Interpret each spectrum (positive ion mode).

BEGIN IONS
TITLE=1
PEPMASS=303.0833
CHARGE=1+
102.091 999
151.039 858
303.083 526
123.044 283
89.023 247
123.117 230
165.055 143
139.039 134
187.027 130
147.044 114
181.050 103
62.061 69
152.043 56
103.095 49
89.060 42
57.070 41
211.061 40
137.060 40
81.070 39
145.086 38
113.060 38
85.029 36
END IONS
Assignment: Tentative composition C14H16NaO6+. Another ion of the same compound would help confirm this. Confidence 0.87. It comes off at 0.8 min.
Fragment ions: 303.083 C14H16NaO6+ precursor; 211.061 C10H11O5+ (C4H5NaO lost); 181.050 C9H9O4+; 165.055 C9H9O3+; 151.039 C8H7O3+; 147.044 C9H7O2+; 139.039 C7H7O3+; 123.044 C7H7O2+; 89.060 C4H9O2+; 89.023 C3H5O3+; 57.070 C4H9+

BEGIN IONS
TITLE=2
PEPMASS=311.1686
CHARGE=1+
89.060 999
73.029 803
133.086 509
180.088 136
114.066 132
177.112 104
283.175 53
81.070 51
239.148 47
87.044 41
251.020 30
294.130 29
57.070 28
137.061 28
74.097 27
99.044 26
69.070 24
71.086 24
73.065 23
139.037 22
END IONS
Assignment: Tentatively O=COCCOCCOCCOCCOCCOCCO or a related isomer (C13H26O8, [M+H]+). Likely class: Carboxylic acids and derivatives. Confidence 0.52. It comes off at 0.9 min.
Fragment ions: 283.175 C12H27O7+ (CO lost); 239.148 C10H23O6+ (C3H4O2 lost); 177.112 C8H17O4+; 133.086 C6H13O3+; 89.060 C4H9O2+; 87.044 C4H7O2+; 81.070 C6H9+; 73.029 C3H5O2+
Structure candidates for C13H26O8 [M+H]+, most likely first: O=COCCOCCOCCOCCOCCOCCO, p=0.41; O=C(O)CCOCCOCCOCCOCCOCCO, p=0.03; other, p=0.56

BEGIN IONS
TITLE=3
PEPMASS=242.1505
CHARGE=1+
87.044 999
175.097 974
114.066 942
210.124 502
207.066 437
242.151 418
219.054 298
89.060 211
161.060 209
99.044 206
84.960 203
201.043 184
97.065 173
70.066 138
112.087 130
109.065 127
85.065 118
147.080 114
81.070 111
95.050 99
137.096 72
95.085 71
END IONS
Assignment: Neutral losses: CH4O to 210.124. Low-mass fragments fit 95.085 C7H11+, 89.060 C4H9O2+, 87.044 C4H7O2+, 81.070 C6H9+, 70.066 C4H8N+. Tentative formulas, best first: C11H20N3O3+, score 0.10. It comes off at 0.8 min.

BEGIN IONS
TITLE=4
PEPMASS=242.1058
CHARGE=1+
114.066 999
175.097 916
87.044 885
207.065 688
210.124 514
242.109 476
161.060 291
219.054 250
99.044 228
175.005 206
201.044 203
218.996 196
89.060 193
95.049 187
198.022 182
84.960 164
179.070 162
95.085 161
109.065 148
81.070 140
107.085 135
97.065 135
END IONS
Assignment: Low-mass fragments fit 107.085 C8H11+, 95.085 C7H11+, 89.060 C4H9O2+, 81.070 C6H9+. Tentative formulas, best first: C8H20NO5S+, score 0.08. It comes off at 0.9 min.

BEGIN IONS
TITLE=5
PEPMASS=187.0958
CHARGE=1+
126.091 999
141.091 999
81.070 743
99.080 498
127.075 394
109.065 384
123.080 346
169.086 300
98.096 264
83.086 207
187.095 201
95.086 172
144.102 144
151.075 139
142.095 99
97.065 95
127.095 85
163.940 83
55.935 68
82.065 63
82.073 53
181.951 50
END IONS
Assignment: Ion C9H15O4+, likely [M+H]+ of C9H14O4; structure open. This scan alone may not settle the call. Confidence 0.87. It comes off at 0.9 min.
Fragment ions: 187.095 C9H15O4+ precursor; 169.086 C9H13O3+ (H2O lost); 151.075 C9H11O2+ (2 H2O lost); 141.091 C8H13O2+ (CH2O2 lost); 127.075 C7H11O2+ (C2H4O2 lost); 123.080 C8H11O+ (CH2O2 + H2O lost); 109.065 C7H9O+ (C2H6O3 lost); 99.080 C6H11O+ (C3H4O3 lost); 97.065 C6H9O+ (C3H6O3 lost); 95.086 C7H11+ (C2H4O4 lost); 83.086 C6H11+; 81.070 C6H9+

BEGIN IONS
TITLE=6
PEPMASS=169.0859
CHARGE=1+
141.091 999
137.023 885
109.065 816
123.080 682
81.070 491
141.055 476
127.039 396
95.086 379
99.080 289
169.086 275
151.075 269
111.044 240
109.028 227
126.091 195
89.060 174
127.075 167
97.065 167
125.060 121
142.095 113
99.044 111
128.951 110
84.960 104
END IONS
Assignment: Ion C9H13O3+, likely [M+H]+ of C9H12O3; structure open. Confidence 0.76. It comes off at 0.9 min.
Fragment ions: 169.086 C9H13O3+ precursor; 151.075 C9H11O2+ (H2O lost); 141.091 C8H13O2+ (CO lost); 141.055 C7H9O3+ (C2H4 lost); 127.075 C7H11O2+ (C2H2O lost); 127.039 C6H7O3+ (C3H6 lost); 125.060 C7H9O2+ (C2H4O lost); 123.080 C8H11O+ (CH2O2 lost); 111.044 C6H7O2+ (C3H6O lost); 109.065 C7H9O+ (C2H4O2 lost); 109.028 C6H5O2+ (C3H8O lost); 99.080 C6H11O+ (C3H2O2 lost); 99.044 C5H7O2+ (C4H6O lost); 97.065 C6H9O+ (C3H4O2 lost); 95.086 C7H11+ (C2H2O3 lost); 89.060 C4H9O2+ (C5H4O lost); 81.070 C6H9+ (C3H4O3 lost)
Structure candidates for C9H12O3 [M+H]+, most likely first: Epoxyoxophorone, CC1(C)CC(=O)C2OC2(C)C1=O, p=0.10; 8-oxaspiro[4.5]decane-7,9-dione, O=C1CC2(CCCC2)CC(=O)O1, p=0.06; other, p=0.84

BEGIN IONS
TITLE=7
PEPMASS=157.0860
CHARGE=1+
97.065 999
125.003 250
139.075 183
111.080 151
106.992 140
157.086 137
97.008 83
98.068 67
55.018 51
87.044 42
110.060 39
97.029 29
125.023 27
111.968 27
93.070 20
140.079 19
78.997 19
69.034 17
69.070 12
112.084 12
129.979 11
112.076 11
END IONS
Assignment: Ion C8H13O3+, likely [M+H]+ of C8H12O3; structure open. Confidence 0.86. It comes off at 0.9 min.
Fragment ions: 157.086 C8H13O3+ precursor; 139.075 C8H11O2+ (H2O lost); 111.080 C7H11O+ (CH2O2 lost); 97.065 C6H9O+ (C2H4O2 lost); 87.044 C4H7O2+ (C4H6O lost); 55.018 C3H3O+
Structure candidates for C8H12O3 [M+H]+, most likely first: 6-(2-oxopropyl)oxan-2-one, CC(=O)CC1CCCC(=O)O1, p=0.14; 5-butanoyloxolan-2-one, CCCC(=O)C1CCC(=O)O1, p=0.08; 3-(3-oxobutyl)oxolan-2-one, CC(=O)CCC1CCOC1=O, p=0.04; other, p=0.74

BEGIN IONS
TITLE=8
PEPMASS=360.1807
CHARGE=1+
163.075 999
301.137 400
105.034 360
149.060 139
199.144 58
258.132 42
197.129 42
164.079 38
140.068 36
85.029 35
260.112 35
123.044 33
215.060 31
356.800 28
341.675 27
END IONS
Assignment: Tentatively Di(propylene glycol) dibenzoate, CC(COCC(C)OC(=O)c1ccccc1)OC(=O)c1ccccc1 or a related isomer (C20H22O5, [M+NH4]+). Confidence 0.65. It comes off at 0.8 min.
Fragment ions: 258.132 C12H20NO5+; 163.075 C10H11O2+; 149.060 C9H9O2+; 105.034 C7H5O+
Structure candidates for C20H22O5 [M+NH4]+, most likely first: Di(propylene glycol) dibenzoate, CC(COCC(C)OC(=O)c1ccccc1)OC(=O)c1ccccc1, p=0.36; 2-(2-benzoyloxypropoxy)propyl benzoate, CC(COC(=O)c1ccccc1)OCC(C)OC(=O)c1ccccc1, p=0.18; 3-(3-benzoyloxypropoxy)propyl benzoate, O=C(OCCCOCCCOC(=O)c1ccccc1)c1ccccc1, p=0.17; 2-(1-benzoyloxypropan-2-yloxy)propyl benzoate, CC(COC(=O)c1ccccc1)OC(C)COC(=O)c1ccccc1, p=0.08; other, p=0.21

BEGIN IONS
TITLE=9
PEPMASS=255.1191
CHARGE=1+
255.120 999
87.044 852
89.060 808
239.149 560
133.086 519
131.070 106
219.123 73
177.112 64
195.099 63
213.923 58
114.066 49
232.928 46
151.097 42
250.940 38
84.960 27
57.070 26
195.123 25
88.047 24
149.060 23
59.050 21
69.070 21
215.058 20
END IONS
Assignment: Ion C11H20NaO5+, likely [M+Na]+ of C11H20O5; structure open. This scan alone may not settle the call. Confidence 0.72. It comes off at 0.8 min.
Fragment ions: 255.120 C11H20NaO5+ precursor; 219.123 C10H19O5+ (CHNa lost); 195.099 C9H16NaO3+ (C2H4O2 lost); 177.112 C8H17O4+ (C3H3NaO lost); 151.097 C6H15O4+; 133.086 C6H13O3+; 131.070 C6H11O3+; 89.060 C4H9O2+; 87.044 C4H7O2+

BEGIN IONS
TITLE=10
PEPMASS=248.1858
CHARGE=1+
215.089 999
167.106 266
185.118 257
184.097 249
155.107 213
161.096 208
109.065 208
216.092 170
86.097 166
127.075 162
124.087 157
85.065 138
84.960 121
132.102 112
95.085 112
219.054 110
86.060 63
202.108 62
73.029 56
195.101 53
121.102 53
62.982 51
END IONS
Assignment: Ion C12H26NO4+, likely [M+NH4]+ of C12H22O4; structure open. It comes off at 0.8 min.

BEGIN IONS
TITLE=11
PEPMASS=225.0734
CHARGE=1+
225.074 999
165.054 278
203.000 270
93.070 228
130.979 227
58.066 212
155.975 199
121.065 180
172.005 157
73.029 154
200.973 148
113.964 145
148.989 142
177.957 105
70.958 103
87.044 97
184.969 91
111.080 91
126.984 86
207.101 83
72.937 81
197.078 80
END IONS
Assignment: Tentative composition C9H14NaO5+. This scan alone may not settle the call. It comes off at 0.8 min.

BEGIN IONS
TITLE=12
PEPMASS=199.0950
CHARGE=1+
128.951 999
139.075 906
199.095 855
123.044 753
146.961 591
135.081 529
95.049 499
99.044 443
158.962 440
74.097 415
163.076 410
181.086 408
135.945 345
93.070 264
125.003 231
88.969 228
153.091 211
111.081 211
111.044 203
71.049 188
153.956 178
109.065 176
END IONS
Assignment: Neutral losses: H2O to 181.086. Low-mass fragments fit 93.070 C7H9+. It comes off at 0.9 min.

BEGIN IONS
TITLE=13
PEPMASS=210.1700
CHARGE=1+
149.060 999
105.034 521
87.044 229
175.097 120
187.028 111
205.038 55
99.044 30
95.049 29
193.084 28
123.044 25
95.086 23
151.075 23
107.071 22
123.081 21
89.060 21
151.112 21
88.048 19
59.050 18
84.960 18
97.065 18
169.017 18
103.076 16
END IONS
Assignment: Tentative composition C9H24NO4+. The call may need more than this one scan. Much of the strong signal is not assigned to this ion. It comes off at 0.8 min.

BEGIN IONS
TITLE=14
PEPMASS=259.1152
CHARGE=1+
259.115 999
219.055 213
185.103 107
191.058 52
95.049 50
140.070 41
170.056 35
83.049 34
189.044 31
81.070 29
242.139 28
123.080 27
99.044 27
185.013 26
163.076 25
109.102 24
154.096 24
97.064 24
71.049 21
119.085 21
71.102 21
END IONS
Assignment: Low-mass fragments fit 109.102 C8H13+, 81.070 C6H9+. It comes off at 0.8 min.

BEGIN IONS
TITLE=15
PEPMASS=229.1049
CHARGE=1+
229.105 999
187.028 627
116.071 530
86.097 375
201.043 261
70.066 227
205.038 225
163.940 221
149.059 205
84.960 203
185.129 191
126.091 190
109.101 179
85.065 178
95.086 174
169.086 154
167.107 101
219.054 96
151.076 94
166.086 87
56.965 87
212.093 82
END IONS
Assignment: Low-mass fragments fit 86.097 C5H12N+, 70.066 C4H8N+. It comes off at 0.8 min.

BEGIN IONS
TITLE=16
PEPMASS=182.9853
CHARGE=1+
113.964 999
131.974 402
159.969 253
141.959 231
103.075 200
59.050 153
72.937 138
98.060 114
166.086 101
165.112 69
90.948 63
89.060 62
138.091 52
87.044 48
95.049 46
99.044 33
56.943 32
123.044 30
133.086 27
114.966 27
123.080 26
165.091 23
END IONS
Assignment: Reads as inorganic or metal-containing ion. Confidence 0.80. It comes off at 0.8 min.

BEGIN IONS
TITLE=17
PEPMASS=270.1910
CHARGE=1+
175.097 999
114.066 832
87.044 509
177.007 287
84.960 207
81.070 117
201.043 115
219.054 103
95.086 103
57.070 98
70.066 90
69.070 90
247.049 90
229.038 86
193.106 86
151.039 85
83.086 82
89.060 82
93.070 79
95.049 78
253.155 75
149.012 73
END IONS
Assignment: Tentative composition C12H24N5O2+. This scan alone may not settle the call. Confidence 0.58. It comes off at 0.8 min.
Fragment ions: 175.097 C9H11N4+ (C3H13NO2 lost); 114.066 C4H8N3O+; 95.086 C7H11+; 95.049 C6H7O+; 93.070 C7H9+; 87.044 C4H7O2+; 83.086 C6H11+; 81.070 C6H9+; 70.066 C4H8N+; 69.070 C5H9+; 57.070 C4H9+
Structure candidates for C12H23N5O2 [M+H]+, most likely first: cyclo(L-Leu-Arg), CC(C)CC1NC(=O)C(CCCNC(=N)N)NC1=O, p=0.20; CCC(C)C1NC(=O)C(CCCNC(=N)N)NC1=O (in silico), p=0.04; other, p=0.76

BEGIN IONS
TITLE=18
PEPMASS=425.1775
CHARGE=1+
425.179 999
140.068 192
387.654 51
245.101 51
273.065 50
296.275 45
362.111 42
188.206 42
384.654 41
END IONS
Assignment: Composition C19H30NaO9+; not identified further. Another ion of the same compound would help confirm this. It comes off at 0.8 min.

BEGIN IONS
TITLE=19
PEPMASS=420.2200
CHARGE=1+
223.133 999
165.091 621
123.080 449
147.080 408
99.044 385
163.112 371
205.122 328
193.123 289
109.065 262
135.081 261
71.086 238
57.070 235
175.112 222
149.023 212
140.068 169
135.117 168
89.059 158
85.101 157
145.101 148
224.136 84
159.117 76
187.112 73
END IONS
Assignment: Ion C19H34NO9+, likely [M+NH4]+ of C19H30O9; structure open. This scan alone may not settle the call. Confidence 0.77. It comes off at 0.8 min.
Fragment ions: 223.133 C13H19O3+; 205.122 C13H17O2+; 193.123 C12H17O2+; 187.112 C13H15O+; 175.112 C12H15O+; 165.091 C10H13O2+; 163.112 C11H15O+; 159.117 C12H15+; 149.023 C8H5O3+; 147.080 C10H11O+; 145.101 C11H13+; 135.117 C10H15+; 135.081 C9H11O+; 123.080 C8H11O+; 109.065 C7H9O+; 99.044 C5H7O2+; 89.059 C4H9O2+; 85.101 C6H13+; 71.086 C5H11+; 57.070 C4H9+

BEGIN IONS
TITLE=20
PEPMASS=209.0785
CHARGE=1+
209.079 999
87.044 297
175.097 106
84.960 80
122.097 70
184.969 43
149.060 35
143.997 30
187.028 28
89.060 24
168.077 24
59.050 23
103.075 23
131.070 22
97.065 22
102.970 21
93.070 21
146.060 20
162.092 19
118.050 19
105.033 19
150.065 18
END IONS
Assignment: Tentative composition C9H14NaO4+. Confidence 0.63. It comes off at 0.9 min.
Fragment ions: 209.079 C9H14NaO4+ precursor; 149.060 C9H9O2+ (H5NaO2 lost); 131.070 C6H11O3+ (C3H3NaO lost); 105.033 C7H5O+; 103.075 C5H11O2+; 97.065 C6H9O+; 93.070 C7H9+; 89.060 C4H9O2+; 87.044 C4H7O2+; 59.050 C3H7O+

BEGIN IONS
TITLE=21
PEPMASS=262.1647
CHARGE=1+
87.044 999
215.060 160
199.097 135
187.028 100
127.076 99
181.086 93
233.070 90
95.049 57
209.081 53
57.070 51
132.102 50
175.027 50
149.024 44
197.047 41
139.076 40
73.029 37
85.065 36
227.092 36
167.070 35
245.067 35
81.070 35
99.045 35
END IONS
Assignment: Ion C12H24NO5+, likely [M+NH4]+ of C12H20O5; structure open. Confidence 0.78. It comes off at 0.8 min.
Fragment ions: 199.097 C10H15O4+ (C2H9NO lost); 181.086 C10H13O3+ (C2H11NO2 lost); 127.076 C7H11O2+; 95.049 C6H7O+; 87.044 C4H7O2+; 57.070 C4H9+

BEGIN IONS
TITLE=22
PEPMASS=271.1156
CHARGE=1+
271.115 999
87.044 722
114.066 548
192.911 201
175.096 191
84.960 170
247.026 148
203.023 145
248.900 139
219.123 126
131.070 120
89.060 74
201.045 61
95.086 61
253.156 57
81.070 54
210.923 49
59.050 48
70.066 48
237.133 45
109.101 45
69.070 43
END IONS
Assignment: Tentative composition C11H20NaO6+. This scan alone may not settle the call. Confidence 0.80. It comes off at 0.9 min.
Fragment ions: 271.115 C11H20NaO6+ precursor; 219.123 C10H19O5+ (CHNaO lost); 175.096 C8H15O4+ (C3H5NaO2 lost); 131.070 C6H11O3+; 109.101 C8H13+; 95.086 C7H11+; 89.060 C4H9O2+; 87.044 C4H7O2+; 81.070 C6H9+; 69.070 C5H9+; 59.050 C3H7O+

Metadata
Organism or sample type: Homo sapiens
Mass spectrometer: Q Exactive
Material: feces
Time: day 3
Method: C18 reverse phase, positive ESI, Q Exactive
Extract: ethanol-water (9:1)
